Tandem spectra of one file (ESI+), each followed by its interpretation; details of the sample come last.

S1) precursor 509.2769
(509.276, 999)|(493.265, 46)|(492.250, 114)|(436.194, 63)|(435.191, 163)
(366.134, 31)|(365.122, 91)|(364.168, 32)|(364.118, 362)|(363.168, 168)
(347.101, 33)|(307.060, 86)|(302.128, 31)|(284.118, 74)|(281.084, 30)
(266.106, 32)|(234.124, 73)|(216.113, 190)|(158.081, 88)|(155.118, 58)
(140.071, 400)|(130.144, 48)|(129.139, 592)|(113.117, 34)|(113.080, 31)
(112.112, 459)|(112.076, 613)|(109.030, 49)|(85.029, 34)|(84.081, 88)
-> Likely formula C28H36N4O5 ([M+H]+, ion C28H37N4O5+). This scan alone may not settle the call. RT = 1.6 min.
Annotated peaks: 84.081 = C5H10N+; 85.029 = C4H5O2+; 112.076 = C6H10NO+; 112.112 = C7H14N+; 129.139 = C7H17N2+; 140.071 = C7H10NO2+; 155.118 = C8H15N2O+; 158.081 = C7H12NO3+; 216.113 = C12H14N3O+; 234.124 = C12H16N3O2+; 302.128 = C19H16N3O+; 307.060 = C18H11O5+; 363.168 = C17H23N4O5+; 364.118 = C21H18NO5+; 364.168 = C26H22NO+; 366.134 = C21H20NO5+; 435.191 = C25H27N2O5+; 492.250 = C28H34N3O5+; 509.276 = precursor

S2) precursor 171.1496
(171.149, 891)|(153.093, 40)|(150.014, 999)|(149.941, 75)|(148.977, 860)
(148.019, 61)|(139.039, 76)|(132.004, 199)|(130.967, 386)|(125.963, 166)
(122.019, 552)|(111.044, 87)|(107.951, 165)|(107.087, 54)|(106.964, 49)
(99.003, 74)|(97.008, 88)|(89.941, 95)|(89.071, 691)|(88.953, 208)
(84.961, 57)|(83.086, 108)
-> Ion formula probably C9H19N2O+. The call may need more than this one scan. Some main peaks are unassigned, so the spectrum may be mixed. RT = 1.6 min

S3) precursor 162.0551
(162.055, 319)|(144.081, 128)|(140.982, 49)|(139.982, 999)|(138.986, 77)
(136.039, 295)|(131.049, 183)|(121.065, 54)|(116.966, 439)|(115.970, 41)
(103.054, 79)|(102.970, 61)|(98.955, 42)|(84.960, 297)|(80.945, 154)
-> Ion formula C9H8NO2+; adduct and structure open. May be an in-source fragment. Some main peaks are unassigned, so the spectrum may be mixed. RT = 1.4 min

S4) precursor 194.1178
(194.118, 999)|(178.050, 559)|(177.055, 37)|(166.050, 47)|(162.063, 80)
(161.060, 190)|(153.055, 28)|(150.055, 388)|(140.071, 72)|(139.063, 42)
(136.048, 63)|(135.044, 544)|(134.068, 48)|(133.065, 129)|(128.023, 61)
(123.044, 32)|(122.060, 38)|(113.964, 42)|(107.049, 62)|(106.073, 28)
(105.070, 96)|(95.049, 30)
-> Ion formula C11H16NO2+; adduct and structure open. RT = 1.6 min.
Annotated peaks: 95.049 = C6H7O+; 105.070 = C8H9+; 107.049 = C7H7O+; 122.060 = C7H8NO+; 123.044 = C7H7O2+; 133.065 = C9H9O+; 135.044 = C8H7O2+; 140.071 = C7H10NO2+; 150.055 = C8H8NO2+; 194.118 = precursor

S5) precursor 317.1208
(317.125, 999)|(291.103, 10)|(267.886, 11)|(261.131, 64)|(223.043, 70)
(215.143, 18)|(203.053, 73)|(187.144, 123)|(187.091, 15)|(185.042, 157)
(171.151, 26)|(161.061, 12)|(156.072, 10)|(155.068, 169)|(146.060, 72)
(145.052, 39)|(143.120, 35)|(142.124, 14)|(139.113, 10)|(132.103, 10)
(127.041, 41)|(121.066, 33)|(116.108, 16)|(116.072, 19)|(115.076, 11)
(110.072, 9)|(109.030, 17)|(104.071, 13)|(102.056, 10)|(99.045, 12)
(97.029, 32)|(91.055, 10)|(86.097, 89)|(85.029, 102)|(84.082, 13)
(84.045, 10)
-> Neutral losses: C6H10O5 to 155.068. Fragments with one fitting formula: 116.072 C5H10NO2+, 104.071 C4H10NO2+, 97.029 C5H5O2+, 86.097 C5H12N+, 85.029 C4H5O2+, 84.082 C5H10N+, 84.045 C4H6NO+. Possible markers: 86.097 (leucine or isoleucine immonium). Formula: undetermined. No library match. RT = 1.6 min

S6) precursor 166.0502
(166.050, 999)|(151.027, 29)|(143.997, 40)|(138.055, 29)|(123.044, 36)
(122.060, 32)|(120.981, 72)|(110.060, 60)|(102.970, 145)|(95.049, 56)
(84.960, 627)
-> Reads as calcium adduct ion (CaC2H12N3O3+). RT = 1.6 min

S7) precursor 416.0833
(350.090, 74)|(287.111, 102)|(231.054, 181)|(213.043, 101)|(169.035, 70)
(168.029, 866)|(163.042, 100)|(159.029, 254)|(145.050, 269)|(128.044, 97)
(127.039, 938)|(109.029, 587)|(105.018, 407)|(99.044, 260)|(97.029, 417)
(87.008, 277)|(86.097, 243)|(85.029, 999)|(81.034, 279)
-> Likely formula C16H17NO12 ([M+H]+, ion C16H18NO12+). RT = 1.7 min.
Annotated peaks: 81.034 = C5H5O+; 85.029 = C4H5O2+; 86.097 = C5H12N+; 87.008 = C3H3O3+; 97.029 = C5H5O2+; 99.044 = C5H7O2+; 105.018 = C3H5O4+; 109.029 = C6H5O2+; 127.039 = C6H7O3+; 145.050 = C6H9O4+; 159.029 = C6H7O5+; 168.029 = C7H6NO4+; 213.043 = C12H7NO3+•; 231.054 = C12H9NO4+•

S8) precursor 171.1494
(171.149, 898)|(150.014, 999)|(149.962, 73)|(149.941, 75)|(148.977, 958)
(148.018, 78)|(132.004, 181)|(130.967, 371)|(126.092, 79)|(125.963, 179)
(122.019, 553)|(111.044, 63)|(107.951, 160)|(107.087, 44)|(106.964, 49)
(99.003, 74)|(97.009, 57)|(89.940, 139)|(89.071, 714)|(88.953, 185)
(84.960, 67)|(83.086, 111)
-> Ion formula probably C9H19N2O+. May be an in-source fragment. Some main peaks are unassigned, so the spectrum may be mixed. RT = 1.5 min

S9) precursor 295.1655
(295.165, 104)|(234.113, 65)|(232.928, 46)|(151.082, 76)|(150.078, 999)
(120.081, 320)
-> Ion formula C15H23N2O4+; adduct and structure open. This scan alone may not settle the call. RT = 1.6 min

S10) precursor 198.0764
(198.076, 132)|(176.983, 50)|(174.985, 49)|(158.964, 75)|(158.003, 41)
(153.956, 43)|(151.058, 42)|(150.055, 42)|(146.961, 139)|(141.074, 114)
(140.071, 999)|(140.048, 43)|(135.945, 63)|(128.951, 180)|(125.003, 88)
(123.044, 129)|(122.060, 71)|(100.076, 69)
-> Likely formula C9H11NO4 ([M+H]+, ion C9H12NO4+). This scan alone may not settle the call. RT = 1.4 min.
Annotated peaks: 100.076 = C5H10NO+; 122.060 = C7H8NO+; 123.044 = C7H7O2+; 140.071 = C7H10NO2+; 150.055 = C8H8NO2+; 198.076 = precursor

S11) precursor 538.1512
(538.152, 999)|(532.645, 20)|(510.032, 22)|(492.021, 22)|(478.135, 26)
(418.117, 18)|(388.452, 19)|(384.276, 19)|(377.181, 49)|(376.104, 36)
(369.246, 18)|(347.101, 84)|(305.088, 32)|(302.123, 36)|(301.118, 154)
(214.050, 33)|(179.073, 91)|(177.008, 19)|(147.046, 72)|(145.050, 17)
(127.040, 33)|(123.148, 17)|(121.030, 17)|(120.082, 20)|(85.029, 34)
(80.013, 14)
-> Ion formula probably C22H29NNaO13+. This scan alone may not settle the call. RT = 1.5 min

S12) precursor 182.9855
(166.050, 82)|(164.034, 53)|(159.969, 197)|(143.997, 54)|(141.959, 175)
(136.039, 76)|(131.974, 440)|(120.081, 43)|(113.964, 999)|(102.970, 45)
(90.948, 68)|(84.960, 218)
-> Likely inorganic or metal-containing ion. RT = 1.5 min

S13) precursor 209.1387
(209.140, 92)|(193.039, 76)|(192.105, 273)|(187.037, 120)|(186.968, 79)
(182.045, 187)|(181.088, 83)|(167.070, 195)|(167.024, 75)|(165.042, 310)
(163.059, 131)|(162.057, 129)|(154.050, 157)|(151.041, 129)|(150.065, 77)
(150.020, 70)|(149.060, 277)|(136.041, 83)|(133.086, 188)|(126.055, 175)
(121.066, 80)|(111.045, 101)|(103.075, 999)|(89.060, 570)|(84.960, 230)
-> Tentatively COCCOCCOCCOCCO (C9H20O5, [M+H]+). Some main peaks are unassigned, so the spectrum may be mixed. RT = 1.4 min

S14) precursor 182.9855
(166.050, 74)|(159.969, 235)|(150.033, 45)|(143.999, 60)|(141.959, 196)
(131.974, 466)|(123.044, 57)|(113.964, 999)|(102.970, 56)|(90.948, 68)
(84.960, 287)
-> Likely inorganic or metal-containing ion. RT = 1.6 min

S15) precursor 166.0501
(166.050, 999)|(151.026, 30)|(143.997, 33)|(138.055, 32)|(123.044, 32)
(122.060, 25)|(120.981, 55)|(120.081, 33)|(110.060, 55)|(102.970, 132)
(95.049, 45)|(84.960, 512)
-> Reads as calcium adduct ion (CaC2H12N3O3+). RT = 1.4 min

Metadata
Organism or sample type: Zea mays with Bacillus subtilis
Instrument: Q-Exactive
Preparation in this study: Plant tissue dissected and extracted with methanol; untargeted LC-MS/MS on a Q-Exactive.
Treatment: Bacillus subtilis inoculation
Material: corn plant tissue
Extract: methanol
Dataset: Corn-Bacillus Interaction V
Keywords: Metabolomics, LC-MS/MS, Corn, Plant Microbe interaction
